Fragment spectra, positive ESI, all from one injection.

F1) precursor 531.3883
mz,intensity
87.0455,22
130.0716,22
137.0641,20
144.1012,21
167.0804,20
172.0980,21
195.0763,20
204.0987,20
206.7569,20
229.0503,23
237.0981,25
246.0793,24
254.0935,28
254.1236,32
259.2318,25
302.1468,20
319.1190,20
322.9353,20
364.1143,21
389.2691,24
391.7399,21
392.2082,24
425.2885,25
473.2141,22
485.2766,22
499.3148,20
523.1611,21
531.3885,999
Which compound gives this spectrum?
Best ion formula, uncertain: C27H56NaO8+. Another ion of the same compound would help confirm this. Eluted at 464 s.

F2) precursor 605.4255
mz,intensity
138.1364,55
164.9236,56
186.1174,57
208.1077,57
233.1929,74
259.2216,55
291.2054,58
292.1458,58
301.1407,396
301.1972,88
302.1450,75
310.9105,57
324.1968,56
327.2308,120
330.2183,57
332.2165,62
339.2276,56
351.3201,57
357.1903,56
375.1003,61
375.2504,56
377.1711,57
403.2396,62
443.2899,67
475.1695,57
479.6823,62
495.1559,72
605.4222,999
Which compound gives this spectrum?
Best ion formula, uncertain: C30H62NaO10+. Another ion of the same compound would help confirm this. Eluted at 438 s.

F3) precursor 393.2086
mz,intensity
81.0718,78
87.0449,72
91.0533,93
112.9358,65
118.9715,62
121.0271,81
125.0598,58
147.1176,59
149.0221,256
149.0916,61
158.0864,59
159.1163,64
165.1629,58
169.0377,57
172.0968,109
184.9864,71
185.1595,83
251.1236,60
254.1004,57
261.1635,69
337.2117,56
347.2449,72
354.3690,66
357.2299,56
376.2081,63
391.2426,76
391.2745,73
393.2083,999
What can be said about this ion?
Precursor loses HCl to 357.2299, C5H8O4 to 261.1635. Small ions: 87.0449 C4H7O2+, 81.0718 C6H9+. Eluted at 592 s.

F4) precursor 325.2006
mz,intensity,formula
111.0463,202,
119.0869,108,C9H11+
127.0748,101,C7H11O2+
136.0532,107,
137.0613,96,C8H9O2+
147.0122,127,
149.0073,118,
153.0544,339,C8H9O3+
176.0910,142,
177.1239,118,
181.0457,149,
181.1228,130,C11H17O2+
189.1304,96,
191.1087,226,C12H15O2+
192.0337,102,
192.1070,104,
200.9947,101,
209.1189,999,C12H17O3+
210.1259,124,
219.0995,113,
225.2150,99,
226.0511,121,
237.1091,386,
241.1591,116,C17H21O+
242.1591,121,
245.1253,104,
300.1259,98,
323.1476,154,
Annotation?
C18H29O5+; most likely C18H28O5 as [M+H]+. No structure assigned. This scan alone may not settle the call. Estimated probability 0.78. Eluted at 386 s.

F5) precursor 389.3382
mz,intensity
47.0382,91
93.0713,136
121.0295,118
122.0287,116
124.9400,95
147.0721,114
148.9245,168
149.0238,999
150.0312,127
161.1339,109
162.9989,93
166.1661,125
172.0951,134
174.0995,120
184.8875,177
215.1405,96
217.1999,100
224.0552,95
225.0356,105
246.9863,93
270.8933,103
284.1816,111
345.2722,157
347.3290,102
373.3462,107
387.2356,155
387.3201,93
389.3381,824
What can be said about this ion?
Precursor loses C2H2O to 347.3290. Small ions: 93.0713 C7H9+. Eluted at 580 s.

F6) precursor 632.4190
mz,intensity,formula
166.9809,63,
176.1259,62,
200.1346,76,
250.1884,61,
284.8164,75,
290.1405,71,C16H20NO4+
348.1458,91,C16H23NNaO6+
377.2075,64,
389.2622,96,C22H38NaO4+
429.2826,66,
433.9175,76,
445.2450,72,
445.2773,69,
447.2902,105,C21H44NaO8+
460.2715,165,C24H39NNaO6+
462.2792,72,C24H41NNaO6+
497.2844,82,
506.3440,80,
520.2889,201,C26H43NNaO8+
564.3893,63,
567.3331,69,
572.3936,225,C32H55NNaO6+
572.4504,78,
573.4047,121,
574.3986,64,
621.4266,69,
630.4090,127,
632.4176,999,precursor
Annotation?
Best ion formula, uncertain: C34H59NNaO8+. This scan alone may not settle the call. Estimated probability 0.71. Eluted at 523 s.

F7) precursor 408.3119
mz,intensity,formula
84.0418,102,
95.0869,104,C7H11+
99.0803,115,C6H11O+
108.0414,145,
127.1124,102,C8H15O+
150.0875,179,
155.0916,99,
167.0861,166,C13H11+
174.0983,104,
179.1280,201,C8H19O4+
182.1577,97,
185.1343,94,C14H17+
192.1379,216,C12H18NO+
193.0996,101,C15H13+
206.1522,237,C13H20NO+
213.1603,110,
220.8141,96,
221.1763,229,C11H25O4+
250.1805,999,C15H24NO2+
266.1725,324,C15H24NO3+
267.1645,115,
267.2046,97,
287.0765,101,
359.2916,96,
360.2606,101,
361.3188,112,
406.2971,139,
406.3389,112,
What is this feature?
Best ion formula, uncertain: C24H42NO4+. Another ion of the same compound would help confirm this. Estimated probability 0.56. Eluted at 519 s.

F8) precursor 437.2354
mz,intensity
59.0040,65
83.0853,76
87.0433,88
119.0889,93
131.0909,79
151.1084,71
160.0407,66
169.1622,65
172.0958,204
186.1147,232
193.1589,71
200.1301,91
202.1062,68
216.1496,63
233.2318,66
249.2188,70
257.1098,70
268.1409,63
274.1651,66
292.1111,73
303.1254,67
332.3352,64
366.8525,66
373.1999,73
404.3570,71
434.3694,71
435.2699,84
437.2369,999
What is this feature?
Small ions: 87.0433 C4H7O2+, 83.0853 C6H11+. Eluted at 622 s.

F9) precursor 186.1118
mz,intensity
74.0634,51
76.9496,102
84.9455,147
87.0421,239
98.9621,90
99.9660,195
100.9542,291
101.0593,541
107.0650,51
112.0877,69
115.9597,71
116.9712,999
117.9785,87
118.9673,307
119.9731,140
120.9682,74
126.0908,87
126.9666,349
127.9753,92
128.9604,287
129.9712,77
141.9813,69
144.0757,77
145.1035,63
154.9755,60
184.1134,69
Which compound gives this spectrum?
Best ion formula, uncertain: C9H16NO3+. This spectrum alone may not be enough to confirm it. Much of the strong signal is not assigned to this ion. Eluted at 740 s.

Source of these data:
Source given for the study: environmental samples
Acquired on: maXis
Preparation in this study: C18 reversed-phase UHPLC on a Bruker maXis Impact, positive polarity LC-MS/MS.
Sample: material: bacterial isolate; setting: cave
Title: Cave Bacteria Metabolic Profiling
Accession: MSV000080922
